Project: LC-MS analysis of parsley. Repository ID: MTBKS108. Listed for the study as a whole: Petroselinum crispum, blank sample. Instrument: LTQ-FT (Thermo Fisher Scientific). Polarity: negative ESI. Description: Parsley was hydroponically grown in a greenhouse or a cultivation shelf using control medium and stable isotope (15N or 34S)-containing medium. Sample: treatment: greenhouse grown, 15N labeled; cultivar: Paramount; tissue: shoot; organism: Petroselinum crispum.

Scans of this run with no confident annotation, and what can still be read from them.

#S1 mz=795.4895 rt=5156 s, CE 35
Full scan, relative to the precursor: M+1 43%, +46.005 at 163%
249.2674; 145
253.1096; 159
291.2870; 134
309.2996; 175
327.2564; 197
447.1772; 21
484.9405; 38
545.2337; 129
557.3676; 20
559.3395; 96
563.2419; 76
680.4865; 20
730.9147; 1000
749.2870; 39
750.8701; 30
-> Ion formula probably C43H71O13-. This scan alone may not settle the call. Much of the strong signal is not assigned to this ion.

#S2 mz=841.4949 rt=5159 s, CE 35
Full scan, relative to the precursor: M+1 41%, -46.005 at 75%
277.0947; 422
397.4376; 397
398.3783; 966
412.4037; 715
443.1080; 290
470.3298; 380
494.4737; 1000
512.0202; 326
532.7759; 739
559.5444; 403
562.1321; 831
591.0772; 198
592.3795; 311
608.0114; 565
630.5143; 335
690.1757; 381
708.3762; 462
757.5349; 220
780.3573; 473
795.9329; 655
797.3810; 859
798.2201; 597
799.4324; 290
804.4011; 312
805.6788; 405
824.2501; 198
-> Ion formula probably C44H73O15-. Much of the strong signal is not assigned to this ion.

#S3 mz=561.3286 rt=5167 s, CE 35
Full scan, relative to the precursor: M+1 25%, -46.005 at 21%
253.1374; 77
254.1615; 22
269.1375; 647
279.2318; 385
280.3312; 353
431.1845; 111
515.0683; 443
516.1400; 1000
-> Ion formula probably C28H49O11-. Another ion of the same compound would help confirm this. Much of the strong signal is not assigned to this ion.

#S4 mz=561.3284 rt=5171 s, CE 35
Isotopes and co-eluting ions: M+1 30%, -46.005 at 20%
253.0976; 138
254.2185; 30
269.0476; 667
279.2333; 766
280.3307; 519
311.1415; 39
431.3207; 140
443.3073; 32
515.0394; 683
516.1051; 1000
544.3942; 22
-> Ion formula probably C28H49O11-. Another ion of the same compound would help confirm this. Much of the strong signal is not assigned to this ion.

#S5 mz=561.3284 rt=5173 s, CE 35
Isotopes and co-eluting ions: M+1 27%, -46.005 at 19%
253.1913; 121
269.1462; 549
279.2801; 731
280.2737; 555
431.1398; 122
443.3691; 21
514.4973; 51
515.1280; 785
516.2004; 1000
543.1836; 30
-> Ion formula probably C28H49O11-. Another ion of the same compound would help confirm this. Much of the strong signal is not assigned to this ion.

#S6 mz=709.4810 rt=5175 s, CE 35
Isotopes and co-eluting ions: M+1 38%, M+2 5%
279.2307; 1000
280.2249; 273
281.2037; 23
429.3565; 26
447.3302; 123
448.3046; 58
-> Ion formula probably C40H70O8P-. This scan alone may not settle the call.

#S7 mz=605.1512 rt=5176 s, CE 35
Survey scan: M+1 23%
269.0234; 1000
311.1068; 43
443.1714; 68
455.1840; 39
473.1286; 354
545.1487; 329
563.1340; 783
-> Ion formula probably C28H29O15-. This scan alone may not settle the call. (p = 0.85).
Annotated peaks: 473.1286: C20H25O13- | 443.1714: C24H27O8- | 311.1068: C22H15O2-

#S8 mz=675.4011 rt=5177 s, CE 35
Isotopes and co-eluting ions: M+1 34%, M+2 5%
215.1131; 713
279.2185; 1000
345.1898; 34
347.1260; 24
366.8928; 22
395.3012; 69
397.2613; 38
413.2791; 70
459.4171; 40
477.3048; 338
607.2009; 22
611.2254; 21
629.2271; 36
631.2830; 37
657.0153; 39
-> Ranked ion formulas (unconfirmed): C32H61N4O7P2-, score 0.16.

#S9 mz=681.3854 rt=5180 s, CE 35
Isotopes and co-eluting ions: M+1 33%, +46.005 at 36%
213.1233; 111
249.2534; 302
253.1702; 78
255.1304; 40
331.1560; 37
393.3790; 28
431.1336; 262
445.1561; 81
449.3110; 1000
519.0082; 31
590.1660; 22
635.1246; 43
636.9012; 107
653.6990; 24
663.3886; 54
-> Ion formula probably C36H57O12-. (p = 0.65).
Annotated peaks: 449.3110: C23H45O8-

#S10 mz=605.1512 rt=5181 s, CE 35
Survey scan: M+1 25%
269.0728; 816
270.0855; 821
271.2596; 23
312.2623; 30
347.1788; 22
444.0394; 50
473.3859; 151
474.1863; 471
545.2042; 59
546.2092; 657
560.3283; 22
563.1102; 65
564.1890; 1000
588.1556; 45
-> Ion formula probably C28H29O15-. This scan alone may not settle the call. Much of the strong signal is not assigned to this ion.

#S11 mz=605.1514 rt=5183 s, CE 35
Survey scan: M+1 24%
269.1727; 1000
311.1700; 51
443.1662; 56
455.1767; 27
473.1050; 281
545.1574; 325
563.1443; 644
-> Ion formula probably C28H29O15-. This scan alone may not settle the call. Much of the strong signal is not assigned to this ion.

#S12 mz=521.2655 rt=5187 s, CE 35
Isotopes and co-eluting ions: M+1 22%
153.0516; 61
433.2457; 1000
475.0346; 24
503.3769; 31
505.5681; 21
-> Ranked ion formulas (unconfirmed): C30H37N2O6-, score 0.58. If right, neutral C30H38N2O6, [M-H]-.

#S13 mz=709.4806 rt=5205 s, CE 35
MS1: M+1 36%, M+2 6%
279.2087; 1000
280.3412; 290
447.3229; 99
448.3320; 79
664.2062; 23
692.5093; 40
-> Ranked ion formulas (unconfirmed): C40H70O8P-, score 0.81. If right, neutral C40H71O8P, [M-H]-. Under C40H70O8P-: main product ions: 447.3229 C24H48O5P-, 279.2087 C14H32O3P-.

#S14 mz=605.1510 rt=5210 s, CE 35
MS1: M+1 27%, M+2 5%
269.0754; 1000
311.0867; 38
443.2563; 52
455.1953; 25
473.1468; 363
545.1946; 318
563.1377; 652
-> Ion formula probably C28H29O15-. This scan alone may not settle the call. Much of the strong signal is not assigned to this ion.

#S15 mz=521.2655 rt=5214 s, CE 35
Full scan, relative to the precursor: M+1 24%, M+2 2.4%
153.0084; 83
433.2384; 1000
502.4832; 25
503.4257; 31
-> Ranked ion formulas (unconfirmed): C22H41N4O8S-, score 0.58. If right, neutral C22H42N4O8S, [M-H]-.

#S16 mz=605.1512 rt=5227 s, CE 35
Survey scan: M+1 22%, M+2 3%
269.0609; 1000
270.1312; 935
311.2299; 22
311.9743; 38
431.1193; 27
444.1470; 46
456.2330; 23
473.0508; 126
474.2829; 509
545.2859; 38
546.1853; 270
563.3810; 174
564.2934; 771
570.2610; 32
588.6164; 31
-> Ion formula probably C28H29O15-.
